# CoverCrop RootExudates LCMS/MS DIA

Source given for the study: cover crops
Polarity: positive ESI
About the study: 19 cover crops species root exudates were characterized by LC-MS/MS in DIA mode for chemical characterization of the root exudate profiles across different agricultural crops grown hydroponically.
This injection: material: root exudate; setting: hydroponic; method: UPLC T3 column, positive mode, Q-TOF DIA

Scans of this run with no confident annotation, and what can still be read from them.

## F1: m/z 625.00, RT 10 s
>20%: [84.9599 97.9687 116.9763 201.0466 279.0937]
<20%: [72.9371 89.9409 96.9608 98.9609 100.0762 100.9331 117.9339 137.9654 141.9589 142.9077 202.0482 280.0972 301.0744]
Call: Likely inorganic or metal-containing ion. Confidence 0.80.

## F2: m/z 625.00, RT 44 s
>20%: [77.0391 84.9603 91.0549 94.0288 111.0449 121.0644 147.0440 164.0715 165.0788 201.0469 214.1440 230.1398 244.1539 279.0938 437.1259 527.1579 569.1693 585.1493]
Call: Likely inorganic or metal-containing ion. This scan alone may not settle the call. Confidence 0.78.

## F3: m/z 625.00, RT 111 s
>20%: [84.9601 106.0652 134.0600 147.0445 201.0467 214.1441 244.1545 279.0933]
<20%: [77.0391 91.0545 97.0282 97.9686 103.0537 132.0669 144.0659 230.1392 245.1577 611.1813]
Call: Likely inorganic or metal-containing ion. This scan alone may not settle the call. Confidence 0.78.

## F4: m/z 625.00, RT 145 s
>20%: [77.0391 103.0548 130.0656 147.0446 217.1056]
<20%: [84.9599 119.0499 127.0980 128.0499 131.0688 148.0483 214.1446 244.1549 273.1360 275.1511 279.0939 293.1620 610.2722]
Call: Likely inorganic or metal-containing ion. This scan alone may not settle the call. Confidence 0.78.

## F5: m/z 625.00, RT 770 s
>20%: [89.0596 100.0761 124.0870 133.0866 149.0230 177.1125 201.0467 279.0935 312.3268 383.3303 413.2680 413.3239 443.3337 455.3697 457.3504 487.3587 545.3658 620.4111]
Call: Likely siloxane background ion. This scan alone may not settle the call. Confidence 0.93.

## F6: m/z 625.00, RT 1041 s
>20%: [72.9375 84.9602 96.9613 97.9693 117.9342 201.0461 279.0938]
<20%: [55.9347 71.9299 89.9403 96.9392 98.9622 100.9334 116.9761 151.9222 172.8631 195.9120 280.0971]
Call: Likely inorganic or metal-containing ion. Confidence 0.80.

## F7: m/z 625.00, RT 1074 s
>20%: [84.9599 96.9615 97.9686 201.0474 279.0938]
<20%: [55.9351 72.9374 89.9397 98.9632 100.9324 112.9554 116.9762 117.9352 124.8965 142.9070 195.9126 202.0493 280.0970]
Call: Likely inorganic or metal-containing ion. Confidence 0.80.

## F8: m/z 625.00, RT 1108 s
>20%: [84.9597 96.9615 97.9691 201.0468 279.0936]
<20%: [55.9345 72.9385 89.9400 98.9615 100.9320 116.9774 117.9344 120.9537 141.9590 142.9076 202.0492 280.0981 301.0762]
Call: Likely inorganic or metal-containing ion. Confidence 0.80.

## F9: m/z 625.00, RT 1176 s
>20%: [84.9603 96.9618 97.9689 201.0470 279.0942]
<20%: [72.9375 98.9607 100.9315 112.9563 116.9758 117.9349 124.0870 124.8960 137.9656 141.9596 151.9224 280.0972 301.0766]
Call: Likely inorganic or metal-containing ion. Confidence 0.80.
